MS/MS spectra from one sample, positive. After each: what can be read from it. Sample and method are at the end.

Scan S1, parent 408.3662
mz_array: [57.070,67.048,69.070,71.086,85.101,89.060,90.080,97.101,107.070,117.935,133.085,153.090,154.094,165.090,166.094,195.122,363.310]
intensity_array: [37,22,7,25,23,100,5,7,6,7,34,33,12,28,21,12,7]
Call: C22H50NO5+; most likely C22H46O5 as [M+NH4]+. No structure assigned. tR 22.8 min.
Peaks: 363.310 = C20H43O5+; 195.122 = C8H19O5+; 153.090 = C9H13O2+; 107.070 = C4H11O3+; 97.101 = C7H13+; 85.101 = C6H13+; 71.086 = C5H11+; 69.070 = C5H9+; 57.070 = C4H9+
Possible structures for C22H46O5 [M+NH4]+ (probability): 2-[2-[2-(2-tetradecoxyethoxy)ethoxy]ethoxy]ethanol, CCCCCCCCCCCCCCOCCOCCOCCOCCO: 44%; 1-[2-[2-[2-(2-butoxyethoxy)ethoxy]ethoxy]ethoxy]decane, CCCCCCCCCCOCCOCCOCCOCCOCCCC: 13%; other: 43%

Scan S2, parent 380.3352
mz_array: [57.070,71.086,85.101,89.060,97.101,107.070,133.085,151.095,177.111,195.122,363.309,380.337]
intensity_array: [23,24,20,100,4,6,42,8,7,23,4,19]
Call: [M+NH4]+ of C20H42O5; probably 3,6,9,12-Tetraoxatetracosan-1-ol, CCCCCCCCCCCCOCCOCCOCCOCCO or a near isomer. Class: Organooxygen compounds. tR 22.8 min.
Peaks: 380.337 = C20H46NO5+ (precursor); 195.122 = C8H19O5+; 151.095 = C6H15O4+; 107.070 = C4H11O3+; 97.101 = C7H13+; 85.101 = C6H13+; 71.086 = C5H11+; 57.070 = C4H9+
Possible structures for C20H42O5 [M+NH4]+ (probability): 3,6,9,12-Tetraoxatetracosan-1-ol, CCCCCCCCCCCCOCCOCCOCCOCCO: 81%; 2-[2-[2-[2-(5-methylundecoxy)ethoxy]ethoxy]ethoxy]ethanol, CCCCCCC(C)CCCCOCCOCCOCCOCCO: 5%; other: 14%

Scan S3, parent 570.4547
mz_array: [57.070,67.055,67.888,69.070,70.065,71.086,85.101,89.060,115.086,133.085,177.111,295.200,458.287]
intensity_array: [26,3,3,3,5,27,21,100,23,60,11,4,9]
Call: Tentatively CCCCCCCCCCCCCOCCOCCOCCOCCOCCOCCOCCOCCO or a related isomer (C29H60O9, [M+NH4]+). Class: Organooxygen compounds. tR 22.8 min.
Peaks: 177.111 = C8H17O4+; 133.085 = C6H13O3+; 89.060 = C4H9O2+; 85.101 = C6H13+; 71.086 = C5H11+; 57.070 = C4H9+
Possible structures for C29H60O9 [M+NH4]+ (probability): CCCCCCCCCCCCCOCCOCCOCCOCCOCCOCCOCCOCCO: 53%; CC(C)CCCCCCCCCCOCCOCCOCCOCCOCCOCCOCCOCCO: 5%; CCCCCCCCCCCC(C)OCCOCCOCCOCCOCCOCCOCCOCCO: 4%; other: 38%

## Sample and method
Sample origin: Pseudovibrio ascidiaceicola
Mass spectrometer: Q Exactive Plus
Preparation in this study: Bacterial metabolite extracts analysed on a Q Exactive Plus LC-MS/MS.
Material: bacterial metabolite extract
Setting: Wadden Sea isolate
Data set: microbeMASST submission MPI Bremen
Keywords: Bacteria, Metabolite extract
